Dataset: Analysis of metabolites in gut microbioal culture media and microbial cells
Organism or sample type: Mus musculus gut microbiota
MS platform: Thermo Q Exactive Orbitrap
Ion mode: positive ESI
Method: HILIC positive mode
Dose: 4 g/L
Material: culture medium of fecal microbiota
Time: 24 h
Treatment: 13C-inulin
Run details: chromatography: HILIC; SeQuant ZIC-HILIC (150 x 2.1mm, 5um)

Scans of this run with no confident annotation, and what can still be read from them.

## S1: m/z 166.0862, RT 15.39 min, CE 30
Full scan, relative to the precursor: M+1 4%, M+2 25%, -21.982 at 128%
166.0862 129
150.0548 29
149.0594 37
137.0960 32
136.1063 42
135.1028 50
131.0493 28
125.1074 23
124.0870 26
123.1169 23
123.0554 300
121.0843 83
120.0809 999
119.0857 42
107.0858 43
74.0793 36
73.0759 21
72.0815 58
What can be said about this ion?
Losses from the precursor: CH2O2 to 120.0809. Fragments: 120.0809 C8H10N+, 107.0858 C8H11+. [M+H]+ of C9H11NO2, probably Phenylalanine, NC(Cc1ccccc1)C(=O)O. Class: Carboxylic acids and derivatives.
Ranked candidates for C9H11NO2 [M+H]+: Phenylalanine, NC(Cc1ccccc1)C(=O)O 86%; something else 14%

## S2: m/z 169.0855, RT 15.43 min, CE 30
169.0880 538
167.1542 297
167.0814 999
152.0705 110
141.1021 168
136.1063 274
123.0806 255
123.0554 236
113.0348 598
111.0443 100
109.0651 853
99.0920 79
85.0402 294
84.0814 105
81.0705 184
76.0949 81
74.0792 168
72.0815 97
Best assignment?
Losses from the precursor: C2H4O2 to 109.0651. By mass alone: 113.0348 C4H5N2O2+, 111.0443 C6H7O2+, 109.0651 C7H9O+, 99.0920 C5H11N2+, 81.0705 C6H9+. The spectrum may be mixed.

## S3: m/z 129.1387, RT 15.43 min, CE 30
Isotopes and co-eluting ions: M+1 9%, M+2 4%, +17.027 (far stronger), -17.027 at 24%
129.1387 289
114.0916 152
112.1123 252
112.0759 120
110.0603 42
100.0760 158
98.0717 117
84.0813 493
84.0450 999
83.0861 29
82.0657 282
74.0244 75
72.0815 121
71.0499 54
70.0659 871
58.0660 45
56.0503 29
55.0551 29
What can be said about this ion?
Losses from the precursor: NH3 to 112.1123, C2H7N to 84.0813, C3H9N to 70.0659. Main product ions: 112.1123 C7H14N+, 84.0813 C5H10N+, 72.0815 C4H10N+, 70.0659 C4H8N+, 58.0660 C3H8N+. Ion C7H17N2+, likely [M+H]+ of C7H16N2; structure open.

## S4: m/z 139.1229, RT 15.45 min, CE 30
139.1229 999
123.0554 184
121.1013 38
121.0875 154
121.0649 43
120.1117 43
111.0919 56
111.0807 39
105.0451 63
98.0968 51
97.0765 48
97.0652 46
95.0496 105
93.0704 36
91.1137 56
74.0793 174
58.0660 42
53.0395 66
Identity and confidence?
Losses from the precursor: C2H4 to 111.0919. Fragments: 111.0919 C6H11N2+, 98.0968 C6H12N+, 97.0765 C5H9N2+, 53.0395 C4H5+. Ion C8H15N2+, likely [M+H]+ of C8H14N2; structure open. The spectrum may be mixed.

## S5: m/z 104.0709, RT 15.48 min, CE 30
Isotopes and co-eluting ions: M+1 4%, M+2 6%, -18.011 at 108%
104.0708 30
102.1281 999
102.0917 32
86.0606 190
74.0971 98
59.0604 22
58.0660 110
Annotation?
Losses from the precursor: H2O to 86.0606, CH2O2 to 58.0660. Main product ions: 86.0606 C4H8NO+, 58.0660 C3H8N+. Ion formula probably C4H10NO2+. Much of the strong signal is not assigned to this ion.

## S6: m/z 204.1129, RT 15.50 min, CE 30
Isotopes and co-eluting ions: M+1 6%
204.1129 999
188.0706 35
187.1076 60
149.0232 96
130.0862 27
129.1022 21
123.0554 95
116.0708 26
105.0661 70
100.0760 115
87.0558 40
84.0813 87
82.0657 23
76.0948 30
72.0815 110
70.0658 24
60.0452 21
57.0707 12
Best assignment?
By mass alone: 100.0760 C5H10NO+, 87.0558 C3H7N2O+, 84.0813 C5H10N+, 82.0657 C5H8N+, 72.0815 C4H10N+, 70.0658 C4H8N+, 60.0452 C2H6NO+, 57.0707 C4H9+.

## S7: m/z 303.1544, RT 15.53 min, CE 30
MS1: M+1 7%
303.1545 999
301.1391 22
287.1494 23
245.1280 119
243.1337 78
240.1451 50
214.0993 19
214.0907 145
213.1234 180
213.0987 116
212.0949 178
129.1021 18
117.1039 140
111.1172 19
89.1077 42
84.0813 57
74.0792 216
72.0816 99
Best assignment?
Losses from the precursor: C2H4O2 to 243.1337. By mass alone: 111.1172 C8H15+, 89.1077 C4H13N2+, 84.0813 C5H10N+, 72.0816 C4H10N+.

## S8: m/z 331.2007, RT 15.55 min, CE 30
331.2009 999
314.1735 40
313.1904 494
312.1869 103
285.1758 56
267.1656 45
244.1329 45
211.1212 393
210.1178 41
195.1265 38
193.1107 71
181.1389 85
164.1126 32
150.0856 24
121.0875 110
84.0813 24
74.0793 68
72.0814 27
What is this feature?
Losses from the precursor: H2O to 313.1904. Candidate ion formulas, none certain: C19H27N2O3+ 0.93. Top candidate: [M+H]+ of C19H26N2O3. Assuming C19H27N2O3+: assigned ions: 313.1904 C19H25N2O2+, 244.1329 C15H18NO2+.
